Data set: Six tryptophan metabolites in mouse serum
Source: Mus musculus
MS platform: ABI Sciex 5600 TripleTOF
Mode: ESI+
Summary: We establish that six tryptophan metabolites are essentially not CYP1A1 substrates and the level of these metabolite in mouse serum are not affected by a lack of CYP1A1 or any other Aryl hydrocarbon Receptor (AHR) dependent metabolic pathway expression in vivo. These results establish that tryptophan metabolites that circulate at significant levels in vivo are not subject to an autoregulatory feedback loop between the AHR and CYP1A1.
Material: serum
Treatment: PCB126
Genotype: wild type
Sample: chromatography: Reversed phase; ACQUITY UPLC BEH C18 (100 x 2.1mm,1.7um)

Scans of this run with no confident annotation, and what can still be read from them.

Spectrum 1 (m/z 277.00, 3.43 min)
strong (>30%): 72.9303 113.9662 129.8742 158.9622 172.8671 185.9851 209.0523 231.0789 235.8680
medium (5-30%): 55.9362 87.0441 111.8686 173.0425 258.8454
Likely inorganic or metal-containing ion. This scan alone may not settle the call.

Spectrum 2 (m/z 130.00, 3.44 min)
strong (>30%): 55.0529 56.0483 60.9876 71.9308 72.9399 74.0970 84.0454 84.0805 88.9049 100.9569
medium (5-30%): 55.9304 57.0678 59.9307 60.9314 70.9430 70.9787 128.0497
Likely inorganic or metal-containing ion. This scan alone may not settle the call.

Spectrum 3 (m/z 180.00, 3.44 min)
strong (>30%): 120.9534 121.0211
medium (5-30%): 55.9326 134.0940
Likely inorganic or metal-containing ion. This scan alone may not settle the call.

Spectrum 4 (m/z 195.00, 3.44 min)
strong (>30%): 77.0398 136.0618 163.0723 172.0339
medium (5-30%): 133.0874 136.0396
Likely inorganic or metal-containing ion. This scan alone may not settle the call.

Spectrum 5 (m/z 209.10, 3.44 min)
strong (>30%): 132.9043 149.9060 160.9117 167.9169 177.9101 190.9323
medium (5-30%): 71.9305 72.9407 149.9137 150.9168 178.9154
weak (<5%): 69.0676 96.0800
Likely inorganic or metal-containing ion.

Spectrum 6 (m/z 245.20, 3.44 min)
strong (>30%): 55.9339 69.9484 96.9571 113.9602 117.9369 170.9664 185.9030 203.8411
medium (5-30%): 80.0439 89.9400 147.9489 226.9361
Likely inorganic or metal-containing ion. This scan alone may not settle the call.

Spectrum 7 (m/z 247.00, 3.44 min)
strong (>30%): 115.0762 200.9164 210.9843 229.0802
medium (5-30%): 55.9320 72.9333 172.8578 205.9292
Likely inorganic or metal-containing ion. This scan alone may not settle the call.

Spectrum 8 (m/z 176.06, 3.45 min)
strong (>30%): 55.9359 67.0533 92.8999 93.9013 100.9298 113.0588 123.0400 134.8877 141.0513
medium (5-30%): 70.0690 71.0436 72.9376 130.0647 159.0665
Likely inorganic or metal-containing ion. This scan alone may not settle the call.

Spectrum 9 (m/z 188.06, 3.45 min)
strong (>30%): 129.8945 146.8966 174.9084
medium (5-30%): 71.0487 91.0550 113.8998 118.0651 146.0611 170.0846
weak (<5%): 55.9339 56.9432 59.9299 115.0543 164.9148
Likely inorganic or metal-containing ion.

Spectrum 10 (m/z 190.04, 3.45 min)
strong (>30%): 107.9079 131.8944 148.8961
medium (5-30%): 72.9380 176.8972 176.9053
Likely inorganic or metal-containing ion.

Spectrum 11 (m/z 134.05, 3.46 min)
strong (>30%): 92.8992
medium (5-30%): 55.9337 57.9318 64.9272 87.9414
Likely inorganic or metal-containing ion.

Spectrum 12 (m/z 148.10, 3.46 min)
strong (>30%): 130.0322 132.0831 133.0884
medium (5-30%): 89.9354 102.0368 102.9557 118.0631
Likely inorganic or metal-containing ion. This scan alone may not settle the call.

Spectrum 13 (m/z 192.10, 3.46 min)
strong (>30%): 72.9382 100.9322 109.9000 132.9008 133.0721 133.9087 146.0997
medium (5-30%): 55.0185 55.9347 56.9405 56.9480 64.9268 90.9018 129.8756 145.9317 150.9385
Likely inorganic or metal-containing ion. The spectrum may be mixed.

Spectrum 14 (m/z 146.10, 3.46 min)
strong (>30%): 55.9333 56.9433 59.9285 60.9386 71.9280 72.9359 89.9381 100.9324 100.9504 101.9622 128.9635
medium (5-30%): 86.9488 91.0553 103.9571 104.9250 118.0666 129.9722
Likely inorganic or metal-containing ion.

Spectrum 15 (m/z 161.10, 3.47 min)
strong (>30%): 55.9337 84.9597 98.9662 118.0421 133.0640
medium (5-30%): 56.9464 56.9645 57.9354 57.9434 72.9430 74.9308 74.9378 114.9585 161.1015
Likely inorganic or metal-containing ion. This scan alone may not settle the call.
